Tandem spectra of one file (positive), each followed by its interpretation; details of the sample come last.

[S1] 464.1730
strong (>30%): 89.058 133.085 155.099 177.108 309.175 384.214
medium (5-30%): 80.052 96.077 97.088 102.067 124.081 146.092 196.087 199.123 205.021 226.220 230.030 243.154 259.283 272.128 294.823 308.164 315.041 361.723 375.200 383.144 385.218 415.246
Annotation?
Losses from the precursor: SO3 to 384.214. Fragments with one fitting formula: 89.058 C4H9O2+. Eluted at 224 s.

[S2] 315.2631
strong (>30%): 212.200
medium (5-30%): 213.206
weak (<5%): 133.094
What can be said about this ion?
Composition C17H35N2O3+; not identified further. This scan alone may not settle the call. Confidence 0.94. Eluted at 244 s.
Chance of each structure for C17H34N2O3 [M+H]+: 2-[3-(decanoylamino)propyl-dimethylazaniumyl]acetate, CCCCCCCCCC(=O)NCCC[N+](C)(C)CC(=O)[O-] 42% | not listed 58%
Assigned peaks: m/z 212.200 C13H26NO+ loss of C4H9NO2

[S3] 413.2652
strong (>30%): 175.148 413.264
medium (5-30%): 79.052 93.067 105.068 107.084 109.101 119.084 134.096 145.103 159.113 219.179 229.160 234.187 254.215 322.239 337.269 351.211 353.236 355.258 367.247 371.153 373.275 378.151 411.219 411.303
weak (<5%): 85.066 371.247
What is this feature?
Tentative composition C24H38NaO4+. Confidence 0.68. Eluted at 324 s.
Chance of each structure for C24H38O4 [M+Na]+: Apocholic acid, CC(CCC(=O)O)C1CCC2=C3CCC4CC(O)CCC4(C)C3CC(O)C21C 25% | 3beta,6beta-Dihydroxychol-4-en-24-oic Acid, CC(CCC(=O)O)C1CCC2C3CC(O)C4=CC(O)CCC4(C)C3CCC12C 3% | 3beta,7alpha-Dihydroxychol-4-en-24-oic Acid, CC(CCC(=O)O)C1CCC2C3C(O)CC4=CC(O)CCC4(C)C3CCC12C 3% | not listed 69%
Assigned peaks: m/z 105.068 C8H9+ | m/z 107.084 C8H11+ | m/z 109.101 C8H13+ | m/z 119.084 C9H11+ | m/z 175.148 C13H19+ | m/z 355.258 C22H36NaO2+ loss of C2H2O2 | m/z 413.264 C24H38NaO4+ (precursor)

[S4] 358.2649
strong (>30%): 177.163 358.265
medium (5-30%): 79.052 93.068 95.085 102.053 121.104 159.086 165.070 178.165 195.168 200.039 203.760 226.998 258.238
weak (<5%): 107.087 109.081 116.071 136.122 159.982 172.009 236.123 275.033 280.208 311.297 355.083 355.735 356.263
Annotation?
Fragments with one fitting formula: 102.053 C4H8NO2+, 95.085 C7H11+. Eluted at 355 s.

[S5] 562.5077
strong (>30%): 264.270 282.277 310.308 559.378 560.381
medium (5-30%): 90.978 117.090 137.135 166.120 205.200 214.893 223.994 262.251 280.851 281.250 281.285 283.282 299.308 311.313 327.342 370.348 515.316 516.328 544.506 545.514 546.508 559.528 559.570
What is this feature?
Not annotated. Eluted at 569 s.

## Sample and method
Organism: Homo sapiens
Mass spectrometer: maXis
Study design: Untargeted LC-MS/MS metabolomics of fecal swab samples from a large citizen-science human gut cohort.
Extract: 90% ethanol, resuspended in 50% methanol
Material: feces
Clinical group: healthy
Dataset: AmericanGut3K dataset
Tags: Fecal
